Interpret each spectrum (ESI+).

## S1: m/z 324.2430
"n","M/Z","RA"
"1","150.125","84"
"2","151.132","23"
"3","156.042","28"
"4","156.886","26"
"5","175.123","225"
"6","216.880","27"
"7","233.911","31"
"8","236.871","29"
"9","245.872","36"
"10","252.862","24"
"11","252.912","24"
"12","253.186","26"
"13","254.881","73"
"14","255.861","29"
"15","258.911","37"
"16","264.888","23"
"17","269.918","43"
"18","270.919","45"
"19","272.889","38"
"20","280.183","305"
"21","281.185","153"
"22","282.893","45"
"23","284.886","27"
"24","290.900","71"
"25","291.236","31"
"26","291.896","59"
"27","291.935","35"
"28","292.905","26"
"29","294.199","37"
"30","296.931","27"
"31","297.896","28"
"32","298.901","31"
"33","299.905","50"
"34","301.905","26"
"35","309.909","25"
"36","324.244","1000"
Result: Assigned ions: 280.183 C18H22N3+, 175.123 C11H15N2+. Likely 4-[4-(diethylamino)benzenecarboximidoyl]-N,N-diethylaniline, CCN(CC)c1ccc(C(=N)c2ccc(N(CC)CC)cc2)cc1 (C21H29N3, [M+H]+). Elutes at 307 s.

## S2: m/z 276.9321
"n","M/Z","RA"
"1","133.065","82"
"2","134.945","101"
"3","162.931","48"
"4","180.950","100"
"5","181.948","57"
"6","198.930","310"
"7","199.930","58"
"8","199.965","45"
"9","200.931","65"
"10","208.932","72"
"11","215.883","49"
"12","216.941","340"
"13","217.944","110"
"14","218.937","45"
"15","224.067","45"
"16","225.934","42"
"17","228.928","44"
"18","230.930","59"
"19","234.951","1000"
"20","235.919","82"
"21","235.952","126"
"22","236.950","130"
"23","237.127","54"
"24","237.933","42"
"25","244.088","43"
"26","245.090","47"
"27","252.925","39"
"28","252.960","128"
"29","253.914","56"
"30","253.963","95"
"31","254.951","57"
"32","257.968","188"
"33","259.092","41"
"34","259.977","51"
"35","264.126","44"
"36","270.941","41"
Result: Likely inorganic or metal-containing ion. (p = 0.80). Elutes at 315 s.

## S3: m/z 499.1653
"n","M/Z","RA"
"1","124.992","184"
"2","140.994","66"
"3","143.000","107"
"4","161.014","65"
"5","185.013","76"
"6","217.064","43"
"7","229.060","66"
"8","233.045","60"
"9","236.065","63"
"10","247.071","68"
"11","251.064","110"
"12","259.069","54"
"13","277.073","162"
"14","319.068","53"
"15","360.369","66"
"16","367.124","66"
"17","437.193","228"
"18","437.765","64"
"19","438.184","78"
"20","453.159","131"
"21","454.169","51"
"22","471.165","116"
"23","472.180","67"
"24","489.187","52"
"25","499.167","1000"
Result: Neutral losses: CH2O2 to 453.159, C5H8O4 to 367.124. No formula scored well. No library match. Elutes at 325 s.

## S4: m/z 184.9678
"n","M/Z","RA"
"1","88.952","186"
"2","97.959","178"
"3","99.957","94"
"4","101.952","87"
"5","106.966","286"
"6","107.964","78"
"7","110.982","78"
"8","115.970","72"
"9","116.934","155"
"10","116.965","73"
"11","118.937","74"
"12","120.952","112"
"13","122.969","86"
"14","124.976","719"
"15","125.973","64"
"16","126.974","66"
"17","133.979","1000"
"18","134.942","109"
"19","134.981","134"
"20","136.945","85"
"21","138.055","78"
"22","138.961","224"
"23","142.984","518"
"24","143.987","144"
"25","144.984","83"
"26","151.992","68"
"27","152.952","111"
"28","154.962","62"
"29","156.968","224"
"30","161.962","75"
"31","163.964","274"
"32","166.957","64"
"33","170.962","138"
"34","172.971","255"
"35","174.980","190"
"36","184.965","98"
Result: Likely inorganic or metal-containing ion. (p = 0.80). Elutes at 368 s.

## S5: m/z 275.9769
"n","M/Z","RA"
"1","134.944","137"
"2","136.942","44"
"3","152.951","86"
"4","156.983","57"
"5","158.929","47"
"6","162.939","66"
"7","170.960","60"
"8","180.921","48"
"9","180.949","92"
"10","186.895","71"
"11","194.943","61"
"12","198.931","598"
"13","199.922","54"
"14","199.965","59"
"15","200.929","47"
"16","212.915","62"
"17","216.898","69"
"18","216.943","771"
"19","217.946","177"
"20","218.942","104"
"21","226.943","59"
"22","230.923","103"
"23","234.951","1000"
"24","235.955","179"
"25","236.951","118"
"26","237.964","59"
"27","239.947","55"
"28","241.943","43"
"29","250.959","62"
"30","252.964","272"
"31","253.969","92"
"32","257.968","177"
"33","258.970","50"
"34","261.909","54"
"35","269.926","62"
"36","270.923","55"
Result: Likely inorganic or metal-containing ion. (p = 0.80). Elutes at 389 s.

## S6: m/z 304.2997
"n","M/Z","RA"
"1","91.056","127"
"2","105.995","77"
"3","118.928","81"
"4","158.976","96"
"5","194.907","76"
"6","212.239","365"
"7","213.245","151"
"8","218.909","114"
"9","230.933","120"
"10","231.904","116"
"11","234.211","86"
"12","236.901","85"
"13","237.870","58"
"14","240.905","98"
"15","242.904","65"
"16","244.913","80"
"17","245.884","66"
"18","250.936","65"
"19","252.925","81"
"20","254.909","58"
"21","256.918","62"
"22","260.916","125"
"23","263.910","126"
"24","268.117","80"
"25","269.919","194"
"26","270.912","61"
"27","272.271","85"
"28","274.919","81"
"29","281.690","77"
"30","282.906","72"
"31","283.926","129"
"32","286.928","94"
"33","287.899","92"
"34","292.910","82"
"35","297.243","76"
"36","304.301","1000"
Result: Main product ions: 212.239 C14H30N+, 91.056 C7H7+. [M]+ of C21H38N; a weak lead is Benzododecinium, CCCCCCCCCCCC[N+](C)(C)Cc1ccccc1 or something close to it. Elutes at 395 s.

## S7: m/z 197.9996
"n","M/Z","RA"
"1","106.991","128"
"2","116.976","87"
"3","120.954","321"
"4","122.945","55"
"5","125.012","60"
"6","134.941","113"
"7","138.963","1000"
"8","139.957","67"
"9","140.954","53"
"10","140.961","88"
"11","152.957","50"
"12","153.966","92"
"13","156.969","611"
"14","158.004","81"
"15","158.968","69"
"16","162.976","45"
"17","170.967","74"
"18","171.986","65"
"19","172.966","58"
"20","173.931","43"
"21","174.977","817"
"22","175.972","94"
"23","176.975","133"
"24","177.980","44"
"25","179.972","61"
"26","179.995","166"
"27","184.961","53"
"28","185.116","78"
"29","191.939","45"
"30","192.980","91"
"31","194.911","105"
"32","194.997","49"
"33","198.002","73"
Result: Likely inorganic or metal-containing ion. (p = 0.80). Elutes at 403 s.

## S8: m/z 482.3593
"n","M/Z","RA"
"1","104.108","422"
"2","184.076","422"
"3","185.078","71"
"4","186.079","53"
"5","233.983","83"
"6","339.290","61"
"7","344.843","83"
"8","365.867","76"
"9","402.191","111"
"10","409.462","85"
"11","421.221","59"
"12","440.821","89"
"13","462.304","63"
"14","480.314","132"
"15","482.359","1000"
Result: Ion formula probably C24H53NO6P+. Another ion of the same compound would help confirm this. Elutes at 417 s.

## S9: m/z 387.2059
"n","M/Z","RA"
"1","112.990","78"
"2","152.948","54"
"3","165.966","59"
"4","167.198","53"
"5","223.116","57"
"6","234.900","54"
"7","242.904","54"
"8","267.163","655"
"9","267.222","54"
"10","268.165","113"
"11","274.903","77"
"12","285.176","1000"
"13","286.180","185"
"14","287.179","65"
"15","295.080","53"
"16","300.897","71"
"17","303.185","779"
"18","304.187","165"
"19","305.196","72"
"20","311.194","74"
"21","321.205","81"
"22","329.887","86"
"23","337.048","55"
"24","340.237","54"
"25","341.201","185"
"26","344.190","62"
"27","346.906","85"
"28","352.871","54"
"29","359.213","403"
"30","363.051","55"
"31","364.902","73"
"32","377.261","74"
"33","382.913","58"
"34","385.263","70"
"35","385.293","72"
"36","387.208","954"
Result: Neutral losses: CO to 359.213, CH2O2 to 341.201. Formula candidates: C17H31N4O4S+ 0.16. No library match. Elutes at 481 s.

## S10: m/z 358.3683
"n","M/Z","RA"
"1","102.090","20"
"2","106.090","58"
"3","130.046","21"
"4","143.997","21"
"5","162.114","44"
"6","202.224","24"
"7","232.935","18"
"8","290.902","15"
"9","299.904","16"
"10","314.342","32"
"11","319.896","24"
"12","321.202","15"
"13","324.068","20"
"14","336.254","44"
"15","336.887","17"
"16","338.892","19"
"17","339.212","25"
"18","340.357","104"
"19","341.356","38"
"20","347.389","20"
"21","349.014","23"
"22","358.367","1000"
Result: Neutral losses: H2O to 340.357. The ion is C22H48NO2+. Elutes at 482 s.

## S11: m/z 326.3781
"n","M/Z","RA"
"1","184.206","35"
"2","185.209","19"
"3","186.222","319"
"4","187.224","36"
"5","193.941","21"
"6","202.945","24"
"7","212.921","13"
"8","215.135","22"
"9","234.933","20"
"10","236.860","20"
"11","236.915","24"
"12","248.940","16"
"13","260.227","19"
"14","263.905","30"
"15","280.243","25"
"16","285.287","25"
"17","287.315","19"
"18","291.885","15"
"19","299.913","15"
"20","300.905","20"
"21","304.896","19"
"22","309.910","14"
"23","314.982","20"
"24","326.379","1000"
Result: Main product ions: 186.222 C12H28N+, 184.206 C12H26N+. [M]+ of C22H48N; a weak lead is Didecyl-dimethylammonium, CCCCCCCCCC[N+](C)(C)CCCCCCCCCC or something close to it. (p = 0.60). Elutes at 505 s.
Structure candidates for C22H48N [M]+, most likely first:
  Didecyl-dimethylammonium, CCCCCCCCCC[N+](C)(C)CCCCCCCCCC, p=39%
  not listed, p=61%

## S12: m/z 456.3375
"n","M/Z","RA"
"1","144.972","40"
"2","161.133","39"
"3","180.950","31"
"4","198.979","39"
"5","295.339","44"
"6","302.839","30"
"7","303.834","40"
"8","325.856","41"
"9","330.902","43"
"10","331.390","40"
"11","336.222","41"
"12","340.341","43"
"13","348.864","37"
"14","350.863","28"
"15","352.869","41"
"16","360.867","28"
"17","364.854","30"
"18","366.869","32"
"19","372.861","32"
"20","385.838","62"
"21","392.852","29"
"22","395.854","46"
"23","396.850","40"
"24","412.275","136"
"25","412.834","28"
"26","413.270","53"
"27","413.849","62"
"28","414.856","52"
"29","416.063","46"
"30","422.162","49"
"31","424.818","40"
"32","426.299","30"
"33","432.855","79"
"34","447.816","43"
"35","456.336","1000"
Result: Likely formula C31H42N3 ([M]+, ion C31H42N3+). Elutes at 507 s.

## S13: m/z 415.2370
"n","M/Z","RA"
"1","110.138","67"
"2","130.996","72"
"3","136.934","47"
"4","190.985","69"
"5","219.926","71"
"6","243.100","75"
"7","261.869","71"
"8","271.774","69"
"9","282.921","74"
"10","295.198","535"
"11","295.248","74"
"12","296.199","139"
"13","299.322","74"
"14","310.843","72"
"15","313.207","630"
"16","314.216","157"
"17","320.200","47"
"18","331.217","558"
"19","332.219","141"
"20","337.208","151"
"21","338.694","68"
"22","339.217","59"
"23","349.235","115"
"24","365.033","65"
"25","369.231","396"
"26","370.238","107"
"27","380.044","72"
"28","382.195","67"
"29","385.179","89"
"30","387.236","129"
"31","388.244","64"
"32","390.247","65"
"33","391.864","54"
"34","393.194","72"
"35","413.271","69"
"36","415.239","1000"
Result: Neutral losses: CH2O2 to 369.231. Formula candidates: C19H35N4O4S+ 0.16. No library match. Elutes at 538 s.

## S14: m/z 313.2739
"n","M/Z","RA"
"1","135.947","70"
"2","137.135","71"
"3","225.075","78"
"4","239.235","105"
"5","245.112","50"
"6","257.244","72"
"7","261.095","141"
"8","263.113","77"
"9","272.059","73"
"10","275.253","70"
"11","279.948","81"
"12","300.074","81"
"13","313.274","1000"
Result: Ion formula probably C19H37O3+. This scan alone may not settle the call. Elutes at 539 s.

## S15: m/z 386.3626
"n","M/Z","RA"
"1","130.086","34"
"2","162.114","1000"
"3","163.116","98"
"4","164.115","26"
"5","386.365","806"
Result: Formula candidates: C23H48NO3+ 0.31. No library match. Elutes at 543 s.

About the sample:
Instrument: maXis
Sample: clinical group: chronic periodontitis; method: C18 reversed-phase UPLC, maXis Q-TOF, positive ESI; time: baseline (visit 1)
Data set: Periodontitis
